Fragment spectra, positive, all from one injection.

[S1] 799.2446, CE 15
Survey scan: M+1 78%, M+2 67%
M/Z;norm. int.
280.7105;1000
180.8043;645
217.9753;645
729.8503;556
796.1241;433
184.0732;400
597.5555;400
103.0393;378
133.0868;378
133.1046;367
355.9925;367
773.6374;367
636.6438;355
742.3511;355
By mass alone: 133.0868 C6H13O3+, 103.0393 C4H7O3+. Commonly read as 133.0868 (polyethylene glycol unit), though other structures fit. It comes off at 21.3 min.

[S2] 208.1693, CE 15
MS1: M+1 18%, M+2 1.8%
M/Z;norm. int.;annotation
208.1698;1000;precursor
192.1383;835;C12H18NO+
193.1449;512;
178.1228;417;C11H16NO+
162.0900;131;
176.1069;121;
177.1180;64;
177.1123;55;
136.0756;44;C8H10NO+
165.1142;41;
128.8523;38;
107.0714;33;
163.1021;31;
150.0911;29;
Ion formula probably C13H22NO+. This ion alone may not settle the call. It comes off at 21.4 min.

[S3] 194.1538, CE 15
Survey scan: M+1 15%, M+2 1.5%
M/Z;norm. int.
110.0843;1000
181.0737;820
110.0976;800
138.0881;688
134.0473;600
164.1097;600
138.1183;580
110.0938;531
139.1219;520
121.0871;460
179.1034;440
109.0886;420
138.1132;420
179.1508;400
Ion formula probably C12H20NO+. Much of the strong signal is not assigned to this ion. It comes off at 21.5 min.

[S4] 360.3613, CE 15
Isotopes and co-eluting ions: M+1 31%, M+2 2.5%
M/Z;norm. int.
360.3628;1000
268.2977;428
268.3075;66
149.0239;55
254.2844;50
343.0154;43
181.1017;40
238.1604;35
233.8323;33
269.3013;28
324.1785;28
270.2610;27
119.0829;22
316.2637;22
Composition C25H46N+; not identified further. It comes off at 21.6 min.

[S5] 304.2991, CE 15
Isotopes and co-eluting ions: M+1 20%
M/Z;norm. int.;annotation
212.2370;1000;C14H30N+
304.2964;419;
304.3034;390;precursor
203.0012;73;
213.2415;63;
268.9785;58;
190.9974;57;
168.1355;53;
277.2501;51;
251.7206;49;
270.2634;48;
215.1329;45;
105.8505;44;
225.0688;44;
[M]+ of C21H38N; a weak lead is Benzododecinium, CCCCCCCCCCCC[N+](C)(C)Cc1ccccc1 or something close to it. It comes off at 21.8 min.
Chance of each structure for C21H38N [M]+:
56% Benzododecinium, CCCCCCCCCCCC[N+](C)(C)Cc1ccccc1
44% none of these

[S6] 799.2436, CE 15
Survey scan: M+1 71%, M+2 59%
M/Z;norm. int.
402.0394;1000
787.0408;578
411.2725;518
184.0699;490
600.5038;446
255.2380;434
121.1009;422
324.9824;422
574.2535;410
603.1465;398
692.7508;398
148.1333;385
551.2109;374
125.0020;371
By mass alone: 148.1333 C7H18NO2+, 121.1009 C9H13+. It comes off at 21.8 min.

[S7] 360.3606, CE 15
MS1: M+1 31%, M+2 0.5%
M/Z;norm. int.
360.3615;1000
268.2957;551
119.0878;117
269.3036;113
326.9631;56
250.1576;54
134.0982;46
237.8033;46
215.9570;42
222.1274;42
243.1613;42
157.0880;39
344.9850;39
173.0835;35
Ion formula probably C25H46N+. It comes off at 21.9 min.

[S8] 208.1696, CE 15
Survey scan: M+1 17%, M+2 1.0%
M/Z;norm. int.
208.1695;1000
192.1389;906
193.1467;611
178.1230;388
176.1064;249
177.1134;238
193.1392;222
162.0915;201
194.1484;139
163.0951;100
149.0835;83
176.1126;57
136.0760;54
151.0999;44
Ranked ion formulas (unconfirmed): C13H22NO+, score 0.39. It comes off at 21.9 min.

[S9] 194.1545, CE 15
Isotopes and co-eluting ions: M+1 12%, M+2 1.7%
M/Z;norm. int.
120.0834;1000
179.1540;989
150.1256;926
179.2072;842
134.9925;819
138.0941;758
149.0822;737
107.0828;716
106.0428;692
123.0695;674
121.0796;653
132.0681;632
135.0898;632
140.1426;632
Ion formula probably C12H20NO+. This scan alone may not settle the call. Much of the strong signal is not assigned to this ion. It comes off at 22.0 min.

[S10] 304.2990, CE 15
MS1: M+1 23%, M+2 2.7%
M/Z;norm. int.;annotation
304.2982;1000;precursor
212.2365;907;C14H30N+
301.7752;321;
213.2380;156;
192.2441;156;
262.1739;156;
213.2452;142;
250.9671;101;
176.1187;93;
179.0056;88;
248.7888;85;
272.1677;85;
266.9951;78;
265.0220;65;
[M]+ of C21H38N; a weak lead is Benzododecinium, CCCCCCCCCCCC[N+](C)(C)Cc1ccccc1 or something close to it. It comes off at 22.0 min.
Chance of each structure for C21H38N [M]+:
56% Benzododecinium, CCCCCCCCCCCC[N+](C)(C)Cc1ccccc1
44% none of these

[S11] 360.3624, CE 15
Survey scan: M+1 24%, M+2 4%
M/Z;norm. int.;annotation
360.3627;1000;precursor
268.3002;774;C18H38N+
118.0735;104;
269.3046;93;
278.0164;44;
216.1695;43;
119.0869;39;C9H11+
123.0915;34;
147.1192;34;
227.1042;34;
269.2958;33;
313.2089;31;
174.1265;30;
191.1306;27;
[M]+ of C25H46N; a weak lead is Cetalkonium, CCCCCCCCCCCCCCCC[N+](C)(C)Cc1ccccc1 or something close to it. It comes off at 22.4 min.
Chance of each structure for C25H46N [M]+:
62% Cetalkonium, CCCCCCCCCCCCCCCC[N+](C)(C)Cc1ccccc1
3% benzyl-diethyl-tetradecylazanium, CCCCCCCCCCCCCC[N+](CC)(CC)Cc1ccccc1
35% none of these

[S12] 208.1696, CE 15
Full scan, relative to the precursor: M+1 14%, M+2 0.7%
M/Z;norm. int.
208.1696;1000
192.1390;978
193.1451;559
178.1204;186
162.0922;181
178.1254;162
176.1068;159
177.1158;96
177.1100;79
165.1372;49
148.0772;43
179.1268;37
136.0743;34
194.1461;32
Ranked ion formulas (unconfirmed): C13H22NO+, score 0.47. It comes off at 22.4 min.

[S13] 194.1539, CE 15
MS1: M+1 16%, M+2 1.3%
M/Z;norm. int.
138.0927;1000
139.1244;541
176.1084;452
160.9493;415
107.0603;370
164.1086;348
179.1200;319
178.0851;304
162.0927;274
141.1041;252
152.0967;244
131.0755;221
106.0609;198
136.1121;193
Ion formula probably C12H20NO+. Much of the strong signal is not assigned to this ion. It comes off at 22.5 min.

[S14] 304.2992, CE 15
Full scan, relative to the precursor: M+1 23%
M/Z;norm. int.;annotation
304.2988;1000;precursor
212.2368;730;C14H30N+
134.8945;202;
213.2419;146;
134.8981;71;
162.1354;63;
135.8536;62;
146.0336;56;
268.9811;54;
171.8727;51;
134.0965;50;C9H12N+
301.6712;49;
269.9165;45;
121.0902;44;
[M]+ of C21H38N; a weak lead is Benzododecinium, CCCCCCCCCCCC[N+](C)(C)Cc1ccccc1 or something close to it. It comes off at 22.6 min.
Chance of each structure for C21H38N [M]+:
56% Benzododecinium, CCCCCCCCCCCC[N+](C)(C)Cc1ccccc1
44% none of these

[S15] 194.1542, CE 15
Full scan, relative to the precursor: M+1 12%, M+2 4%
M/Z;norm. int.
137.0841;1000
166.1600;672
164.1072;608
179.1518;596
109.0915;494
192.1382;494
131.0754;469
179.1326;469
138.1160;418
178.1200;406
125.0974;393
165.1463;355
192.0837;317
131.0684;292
Ion formula probably C12H20NO+. This scan alone may not settle the call. Much of the strong signal is not assigned to this ion. It comes off at 22.8 min.

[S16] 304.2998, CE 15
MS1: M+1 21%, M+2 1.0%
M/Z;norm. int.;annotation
212.2380;1000;C14H30N+
304.2992;841;precursor
213.2417;168;
262.1808;124;
202.1192;59;
250.9677;56;
270.8148;56;
282.7851;48;
289.2664;47;
193.7966;43;
252.9499;42;
129.9873;41;
213.2363;41;
198.2215;39;
[M]+ of C21H38N; a weak lead is Benzododecinium, CCCCCCCCCCCC[N+](C)(C)Cc1ccccc1 or something close to it. It comes off at 22.8 min.
Chance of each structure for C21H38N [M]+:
56% Benzododecinium, CCCCCCCCCCCC[N+](C)(C)Cc1ccccc1
44% none of these

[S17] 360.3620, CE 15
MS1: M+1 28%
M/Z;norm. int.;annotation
360.3618;1000;precursor
268.2996;747;C18H38N+
269.3007;148;
240.2708;92;
272.1260;77;
238.1421;67;
326.1776;63;
269.3097;58;
224.1300;58;
253.9658;48;
255.0780;45;
324.9890;45;
149.0234;44;
290.1822;42;
[M]+ of C25H46N; a weak lead is Cetalkonium, CCCCCCCCCCCCCCCC[N+](C)(C)Cc1ccccc1 or something close to it. It comes off at 22.9 min.
Chance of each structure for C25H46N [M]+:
62% Cetalkonium, CCCCCCCCCCCCCCCC[N+](C)(C)Cc1ccccc1
4% benzyl-diethyl-tetradecylazanium, CCCCCCCCCCCCCC[N+](CC)(CC)Cc1ccccc1
34% none of these

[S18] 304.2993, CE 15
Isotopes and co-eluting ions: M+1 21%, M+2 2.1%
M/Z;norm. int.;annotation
212.2369;1000;C14H30N+
304.2989;985;precursor
213.2409;188;
301.8867;63;
102.1272;49;C6H16N+
231.1406;48;
252.9517;47;
186.7986;46;
214.1201;46;
248.1280;46;
288.1531;46;
289.3271;46;
167.9131;45;
130.9809;43;
[M]+ of C21H38N; a weak lead is Benzododecinium, CCCCCCCCCCCC[N+](C)(C)Cc1ccccc1 or something close to it. It comes off at 23.1 min.
Chance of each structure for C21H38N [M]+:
56% Benzododecinium, CCCCCCCCCCCC[N+](C)(C)Cc1ccccc1
44% none of these

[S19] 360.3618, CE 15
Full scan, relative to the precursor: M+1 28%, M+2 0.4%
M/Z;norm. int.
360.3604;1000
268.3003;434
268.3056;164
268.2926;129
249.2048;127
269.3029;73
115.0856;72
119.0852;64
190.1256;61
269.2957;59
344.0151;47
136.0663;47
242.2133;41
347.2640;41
[M]+ of C25H46N; a weak lead is Cetalkonium, CCCCCCCCCCCCCCCC[N+](C)(C)Cc1ccccc1 or something close to it. It comes off at 23.2 min.

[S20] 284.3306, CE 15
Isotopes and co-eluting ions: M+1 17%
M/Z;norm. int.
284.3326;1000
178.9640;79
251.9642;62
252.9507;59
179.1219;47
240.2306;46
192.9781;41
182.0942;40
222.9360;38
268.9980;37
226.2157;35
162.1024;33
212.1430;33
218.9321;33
Ion formula probably C19H42N+. It comes off at 23.3 min.

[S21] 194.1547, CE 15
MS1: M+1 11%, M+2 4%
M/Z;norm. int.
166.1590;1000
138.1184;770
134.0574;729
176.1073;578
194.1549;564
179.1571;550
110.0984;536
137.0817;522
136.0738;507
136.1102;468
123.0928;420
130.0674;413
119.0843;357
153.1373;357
Ion formula probably C12H20NO+. This scan alone may not settle the call. Much of the strong signal is not assigned to this ion. It comes off at 23.4 min.

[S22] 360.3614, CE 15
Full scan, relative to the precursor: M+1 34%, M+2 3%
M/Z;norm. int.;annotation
360.3631;1000;precursor
268.2991;609;C18H38N+
269.3030;127;
119.0841;67;
346.9765;43;
290.8617;35;
258.2294;33;
269.9084;29;
325.2005;23;
342.0263;22;
284.2422;21;
325.0045;21;
117.0714;20;
236.2388;20;
[M]+ of C25H46N; a weak lead is Cetalkonium, CCCCCCCCCCCCCCCC[N+](C)(C)Cc1ccccc1 or something close to it. It comes off at 23.5 min.
Chance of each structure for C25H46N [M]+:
54% Cetalkonium, CCCCCCCCCCCCCCCC[N+](C)(C)Cc1ccccc1
3% benzyl-diethyl-tetradecylazanium, CCCCCCCCCCCCCC[N+](CC)(CC)Cc1ccccc1
43% none of these

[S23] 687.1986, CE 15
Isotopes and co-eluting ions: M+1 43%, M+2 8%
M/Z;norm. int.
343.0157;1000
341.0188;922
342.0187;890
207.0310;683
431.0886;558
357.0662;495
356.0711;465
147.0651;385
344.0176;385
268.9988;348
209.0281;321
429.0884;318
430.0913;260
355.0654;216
Reads as siloxane background ion. This scan alone may not settle the call. It comes off at 23.5 min.

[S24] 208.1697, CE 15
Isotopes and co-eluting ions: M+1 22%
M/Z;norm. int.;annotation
208.1696;1000;precursor
192.1384;712;C12H18NO+
185.0761;469;
178.1224;389;C11H16NO+
193.1466;378;C12H19NO+•
176.1080;207;
162.0914;130;
136.0754;73;C8H10NO+
151.1010;70;
177.1155;69;
193.1356;58;
122.0611;50;C7H8NO+
177.1097;49;
163.0996;48;
Ion formula probably C13H22NO+. It comes off at 23.5 min.
Chance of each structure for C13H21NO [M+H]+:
13% CC(C)(C)c1ccc(O)c(C(C)(C)C)n1 (in silico)
87% none of these

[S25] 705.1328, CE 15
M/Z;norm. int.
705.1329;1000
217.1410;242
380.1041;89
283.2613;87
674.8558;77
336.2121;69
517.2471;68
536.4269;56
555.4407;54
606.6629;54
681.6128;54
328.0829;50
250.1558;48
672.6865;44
Not annotated. It comes off at 23.6 min.

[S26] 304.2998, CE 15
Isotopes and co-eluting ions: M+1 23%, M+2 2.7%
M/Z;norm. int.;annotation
304.3000;1000;precursor
212.2378;692;C14H30N+
250.9697;203;
213.2399;97;
262.1812;94;
272.1656;88;
213.2450;81;
118.9109;62;
276.7249;62;
270.9661;50;
150.0918;45;
252.2856;43;
277.3396;43;
249.8141;42;
[M]+ of C21H38N; a weak lead is Benzododecinium, CCCCCCCCCCCC[N+](C)(C)Cc1ccccc1 or something close to it. It comes off at 23.7 min.
Chance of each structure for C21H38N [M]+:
56% Benzododecinium, CCCCCCCCCCCC[N+](C)(C)Cc1ccccc1
44% none of these

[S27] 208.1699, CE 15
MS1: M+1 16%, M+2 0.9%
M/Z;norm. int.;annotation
208.1700;1000;precursor
192.1390;829;C12H18NO+
193.1460;680;C12H19NO+•
178.1241;510;C11H16NO+
162.0922;262;
176.1086;235;
177.1162;207;
148.0772;148;
163.0963;108;
123.0906;51;
193.1727;42;
136.0778;38;
136.1085;29;
174.1290;27;
Ion formula probably C13H22NO+. It comes off at 23.8 min.
Chance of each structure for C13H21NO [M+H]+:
13% CC(C)(C)c1ccc(O)c(C(C)(C)C)n1 (in silico)
87% none of these

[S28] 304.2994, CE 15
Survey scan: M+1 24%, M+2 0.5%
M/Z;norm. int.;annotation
212.2370;1000;C14H30N+
304.2999;849;precursor
213.2397;263;
286.3521;71;
218.2735;65;
297.0539;58;
299.7708;50;
164.1874;45;
217.8525;45;
108.1197;44;
250.9672;42;
183.1901;40;
247.0845;40;
262.1813;39;
[M]+ of C21H38N; a weak lead is Benzododecinium, CCCCCCCCCCCC[N+](C)(C)Cc1ccccc1 or something close to it. It comes off at 23.9 min.
Chance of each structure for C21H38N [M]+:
56% Benzododecinium, CCCCCCCCCCCC[N+](C)(C)Cc1ccccc1
44% none of these

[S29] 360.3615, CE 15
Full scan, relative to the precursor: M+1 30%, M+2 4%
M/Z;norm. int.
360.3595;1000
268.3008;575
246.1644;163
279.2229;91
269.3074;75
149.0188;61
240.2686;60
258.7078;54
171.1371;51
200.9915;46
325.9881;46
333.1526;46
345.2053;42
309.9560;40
Ranked ion formulas (unconfirmed): C25H46N+, score 0.19. It comes off at 24.0 min.

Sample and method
Acquired on: Waters SYNAPT G2-S
